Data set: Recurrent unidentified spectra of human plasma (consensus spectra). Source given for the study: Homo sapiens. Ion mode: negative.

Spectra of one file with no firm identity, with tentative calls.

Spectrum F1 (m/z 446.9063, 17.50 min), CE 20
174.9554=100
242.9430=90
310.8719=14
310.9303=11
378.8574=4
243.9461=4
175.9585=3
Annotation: Reads as inorganic or metal-containing ion. (p = 0.80)

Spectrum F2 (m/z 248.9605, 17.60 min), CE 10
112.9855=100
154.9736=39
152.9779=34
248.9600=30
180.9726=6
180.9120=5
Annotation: Reads as inorganic or metal-containing ion. (p = 0.80)

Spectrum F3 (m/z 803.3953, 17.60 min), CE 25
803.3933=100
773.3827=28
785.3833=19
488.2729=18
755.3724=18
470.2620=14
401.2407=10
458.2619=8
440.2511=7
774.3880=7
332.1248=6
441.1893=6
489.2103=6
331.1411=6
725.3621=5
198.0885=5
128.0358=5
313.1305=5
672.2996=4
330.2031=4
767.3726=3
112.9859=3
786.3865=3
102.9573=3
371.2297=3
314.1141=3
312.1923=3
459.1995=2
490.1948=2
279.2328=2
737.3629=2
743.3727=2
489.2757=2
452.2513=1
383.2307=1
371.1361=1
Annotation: Best ion formula, uncertain: C37H55N8O12-. (p = 0.58).
Annotated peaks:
803.3933: precursor
785.3833: C37H53N8O11- loss of H2O
773.3827: C36H53N8O11- loss of CH2O
767.3726: C37H51N8O10- loss of 2 H2O
755.3724: C36H51N8O10- loss of CH4O2
743.3727: C35H51N8O10- loss of C2H4O2
737.3629: C36H49N8O9- loss of CH6O3
725.3621: C35H49N8O9- loss of C2H6O3
488.2729: C21H38N5O8-
470.2620: C21H36N5O7-
458.2619: C20H36N5O7-
452.2513: C21H34N5O6-
314.1141: C16H16N3O4-
313.1305: C16H17N4O3-
312.1923: C15H26N3O4-
279.2328: C18H31O2-
198.0885: C8H12N3O3-
128.0358: C5H6NO3-

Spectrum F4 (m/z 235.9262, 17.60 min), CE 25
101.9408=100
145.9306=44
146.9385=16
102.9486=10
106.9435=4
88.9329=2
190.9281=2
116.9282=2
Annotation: Reads as inorganic or metal-containing ion. (p = 0.80)

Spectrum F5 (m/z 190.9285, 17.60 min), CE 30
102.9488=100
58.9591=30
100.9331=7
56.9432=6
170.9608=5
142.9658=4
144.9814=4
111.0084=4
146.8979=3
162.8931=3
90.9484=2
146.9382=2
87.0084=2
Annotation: Reads as inorganic or metal-containing ion. (p = 0.80)

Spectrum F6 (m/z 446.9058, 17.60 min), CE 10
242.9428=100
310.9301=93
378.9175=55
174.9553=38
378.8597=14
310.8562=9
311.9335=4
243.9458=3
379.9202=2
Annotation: Reads as inorganic or metal-containing ion. (p = 0.80)

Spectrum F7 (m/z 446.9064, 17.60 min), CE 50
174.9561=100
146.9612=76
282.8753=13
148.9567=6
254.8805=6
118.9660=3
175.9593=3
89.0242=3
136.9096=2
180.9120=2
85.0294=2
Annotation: Reads as inorganic or metal-containing ion. This scan alone may not settle the call. (p = 0.77)

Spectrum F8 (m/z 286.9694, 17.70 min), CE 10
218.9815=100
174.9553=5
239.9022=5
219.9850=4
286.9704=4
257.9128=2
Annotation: Reads as inorganic or metal-containing ion. (p = 0.80)
